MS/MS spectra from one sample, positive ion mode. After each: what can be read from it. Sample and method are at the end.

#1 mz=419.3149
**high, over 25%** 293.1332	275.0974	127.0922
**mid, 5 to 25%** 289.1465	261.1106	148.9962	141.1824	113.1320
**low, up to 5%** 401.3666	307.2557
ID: Best ion formula, uncertain: C26H43O4+. A better scan would help confirm this. Much of the strong signal is not assigned to this ion. Eluted at 13.7 min.

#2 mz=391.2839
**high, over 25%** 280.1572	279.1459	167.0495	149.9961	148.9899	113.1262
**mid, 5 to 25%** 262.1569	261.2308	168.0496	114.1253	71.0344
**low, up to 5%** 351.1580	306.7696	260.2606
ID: Best ion formula, uncertain: C24H39O4+. A better scan would help confirm this. Much of the strong signal is not assigned to this ion. Eluted at 13.2 min.

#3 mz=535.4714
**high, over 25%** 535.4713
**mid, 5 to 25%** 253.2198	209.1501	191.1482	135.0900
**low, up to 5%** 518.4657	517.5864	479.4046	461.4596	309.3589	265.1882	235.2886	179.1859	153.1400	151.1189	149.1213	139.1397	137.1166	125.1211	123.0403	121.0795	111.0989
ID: Composition C34H63O4+; not identified further. A better scan would help confirm this. Eluted at 13.7 min.

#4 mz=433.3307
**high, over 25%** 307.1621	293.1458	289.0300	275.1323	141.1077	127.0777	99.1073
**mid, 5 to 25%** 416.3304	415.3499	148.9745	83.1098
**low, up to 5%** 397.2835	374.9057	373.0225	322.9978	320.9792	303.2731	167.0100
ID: Best ion formula, uncertain: C27H45O4+. A better scan would help confirm this. Much of the strong signal is not assigned to this ion. Eluted at 14.1 min.

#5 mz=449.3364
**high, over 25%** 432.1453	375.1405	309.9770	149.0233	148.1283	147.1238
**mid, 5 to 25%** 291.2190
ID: Best ion formula, uncertain: C26H45N2O4+. A better scan would help confirm this. Eluted at 13.5 min.

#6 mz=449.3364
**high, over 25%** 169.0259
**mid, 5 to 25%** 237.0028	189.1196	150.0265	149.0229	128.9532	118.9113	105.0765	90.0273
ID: Best ion formula, uncertain: C26H45N2O4+. A better scan would help confirm this. Eluted at 13.0 min.

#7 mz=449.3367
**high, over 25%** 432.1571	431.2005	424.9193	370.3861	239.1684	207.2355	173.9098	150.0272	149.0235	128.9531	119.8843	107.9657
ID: Composition C26H45N2O4+; not identified further. A better scan would help confirm this. Eluted at 13.4 min.

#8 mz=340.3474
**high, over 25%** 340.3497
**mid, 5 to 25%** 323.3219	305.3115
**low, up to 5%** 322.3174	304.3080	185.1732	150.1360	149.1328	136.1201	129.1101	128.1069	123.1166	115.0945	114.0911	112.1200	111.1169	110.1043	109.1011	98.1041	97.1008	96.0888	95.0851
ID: Neutral losses: NH3 to 323.3219, H2O + NH3 to 305.3115. By mass alone: 128.1069 C7H14NO+, 123.1166 C9H15+, 114.0911 C6H12NO+, 111.1169 C8H15+, 109.1011 C8H13+, 97.1008 C7H13+, 95.0851 C7H11+. Eluted at 13.8 min.

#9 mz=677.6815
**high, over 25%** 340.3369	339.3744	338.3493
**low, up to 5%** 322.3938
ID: Best ion formula, uncertain: C44H87N2O2+. What was isolated is the M+2 isotope of that ion. Eluted at 14.0 min.

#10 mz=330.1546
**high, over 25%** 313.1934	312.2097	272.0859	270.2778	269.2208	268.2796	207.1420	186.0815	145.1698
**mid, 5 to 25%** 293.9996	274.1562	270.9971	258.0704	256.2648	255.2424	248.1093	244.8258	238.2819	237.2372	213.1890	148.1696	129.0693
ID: By mass alone: 129.0693 C10H9+. Eluted at 13.3 min.

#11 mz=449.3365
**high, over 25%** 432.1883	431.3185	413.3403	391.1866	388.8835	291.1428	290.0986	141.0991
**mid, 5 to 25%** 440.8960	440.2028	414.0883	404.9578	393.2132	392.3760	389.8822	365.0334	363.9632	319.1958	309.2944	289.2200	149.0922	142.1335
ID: Best ion formula, uncertain: C26H45N2O4+. A better scan would help confirm this. Much of the strong signal is not assigned to this ion. Eluted at 13.7 min.

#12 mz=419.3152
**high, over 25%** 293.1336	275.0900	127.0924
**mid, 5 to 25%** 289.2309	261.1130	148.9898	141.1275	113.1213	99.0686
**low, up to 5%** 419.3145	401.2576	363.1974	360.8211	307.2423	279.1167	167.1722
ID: Best ion formula, uncertain: C26H43O4+. A better scan would help confirm this. Much of the strong signal is not assigned to this ion. Eluted at 13.2 min.

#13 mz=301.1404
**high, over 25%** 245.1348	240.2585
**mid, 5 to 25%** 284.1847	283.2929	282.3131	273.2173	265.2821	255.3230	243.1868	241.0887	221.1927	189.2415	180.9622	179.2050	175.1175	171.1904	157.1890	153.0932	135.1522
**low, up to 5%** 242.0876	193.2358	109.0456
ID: Composition C16H22NaO4+; not identified further. Another ion of the same compound would help confirm this. Eluted at 13.1 min.

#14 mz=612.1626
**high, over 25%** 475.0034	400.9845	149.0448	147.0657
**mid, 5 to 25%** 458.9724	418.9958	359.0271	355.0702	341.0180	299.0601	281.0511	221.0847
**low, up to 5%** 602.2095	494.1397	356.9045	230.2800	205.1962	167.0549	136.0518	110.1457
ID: Reads as siloxane background ion. (p = 0.95). Eluted at 14.2 min.

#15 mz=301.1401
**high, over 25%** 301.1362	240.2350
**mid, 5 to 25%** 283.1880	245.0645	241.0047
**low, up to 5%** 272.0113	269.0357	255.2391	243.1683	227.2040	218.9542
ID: Composition C16H22NaO4+; not identified further. Another ion of the same compound would help confirm this. Eluted at 13.5 min.

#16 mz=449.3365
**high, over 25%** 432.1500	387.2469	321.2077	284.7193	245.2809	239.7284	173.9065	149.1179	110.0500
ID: Best ion formula, uncertain: C26H45N2O4+. A better scan would help confirm this. Eluted at 13.7 min.

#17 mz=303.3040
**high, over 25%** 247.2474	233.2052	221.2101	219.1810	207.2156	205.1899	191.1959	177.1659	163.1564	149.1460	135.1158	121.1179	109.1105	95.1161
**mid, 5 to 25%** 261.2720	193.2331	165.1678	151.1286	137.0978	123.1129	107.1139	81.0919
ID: Composition C22H39+; not identified further. A better scan would help confirm this. Much of the strong signal is not assigned to this ion. Eluted at 13.8 min.

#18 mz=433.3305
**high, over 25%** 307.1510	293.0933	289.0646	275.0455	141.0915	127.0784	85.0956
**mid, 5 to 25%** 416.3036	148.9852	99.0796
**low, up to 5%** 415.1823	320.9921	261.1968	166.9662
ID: Best ion formula, uncertain: C27H45O4+. Much of the strong signal is not assigned to this ion. Eluted at 14.2 min.

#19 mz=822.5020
**high, over 25%** 766.4368	604.3290	586.3138 [C34H45NNaO6+]
**mid, 5 to 25%** 386.0859	382.2240	368.0936	325.0723
**low, up to 5%** 765.4424 [C45H62N2NaO7+ (loss of C3H7N)]	601.2993	588.3688 [C37H50NO5+]	548.3398	270.1002
ID: C48H69N3NaO7+; most likely C48H69N3O7 as [M+Na]+. No structure assigned. A better scan would help confirm this. (p = 0.83). Eluted at 13.8 min.
Candidates for C48H69N3O7 [M+Na]+, with the chance of each: CC(C)(C)c1cc(Cn2c(=O)n(Cc3cc(C(C)(C)C)c(O)c(C(C)(C)C)c3)c(=O)n(Cc3cc(C(C)(C)C)c(O)c(C(C)(C)CO)c3)c2=O)cc(C(C)(C)C)c1O (in silico) 5% | CC(C)(C)c1cc(Cn2c(=O)n(Cc3cc(C(C)(C)C)c(O)c(C(C)(C)C)c3)c(=O)n(C(O)c3cc(C(C)(C)C)c(O)c(C(C)(C)C)c3)c2=O)cc(C(C)(C)C)c1O (in silico) 3% | CC(C)(C)c1cc(Cn2c(=O)n(Cc3cc(C(C)(C)C)c(O)c(C(C)(C)C)c3)c(=O)n(Cc3cc(C(C)(C)C)c(O)c(C(C)(C)C)c3O)c2=O)cc(C(C)(C)C)c1O (in silico) 3% | something else 89%

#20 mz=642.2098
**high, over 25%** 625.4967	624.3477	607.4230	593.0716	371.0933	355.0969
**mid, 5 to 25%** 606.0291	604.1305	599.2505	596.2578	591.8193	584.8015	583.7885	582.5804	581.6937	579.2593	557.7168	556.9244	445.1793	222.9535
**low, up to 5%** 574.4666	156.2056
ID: Reads as siloxane background ion. A better scan would help confirm this. (p = 0.93). Eluted at 13.3 min.

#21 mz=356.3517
**high, over 25%** 356.3526 [precursor]	283.2637 [C18H35O2+ (loss of C4H11N)]
**mid, 5 to 25%** 100.1120 [C6H14N+]
**low, up to 5%** 118.1228 [C6H16NO+]
ID: Likely 2-(diethylamino)ethyl hexadecanoate, CCCCCCCCCCCCCCCC(=O)OCCN(CC)CC or a close isomer (C22H45NO2, [M+H]+). Likely class: Fatty Acyls. (p = 0.75). Eluted at 13.6 min.
Candidates for C22H45NO2 [M+H]+, with the chance of each: 2-(diethylamino)ethyl hexadecanoate, CCCCCCCCCCCCCCCC(=O)OCCN(CC)CC 75% | something else 25%

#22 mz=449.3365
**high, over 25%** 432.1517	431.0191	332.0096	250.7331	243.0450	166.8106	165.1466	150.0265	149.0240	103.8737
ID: Best ion formula, uncertain: C26H45N2O4+. A better scan would help confirm this. Eluted at 14.2 min.

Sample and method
Instrument: LTQ Velos ETD
Preparation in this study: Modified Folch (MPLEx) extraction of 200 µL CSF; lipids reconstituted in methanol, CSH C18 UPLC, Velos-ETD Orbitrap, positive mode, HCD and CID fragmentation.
Run type: pooled QC
Method: lipidomics LC-MS/MS positive mode
Study: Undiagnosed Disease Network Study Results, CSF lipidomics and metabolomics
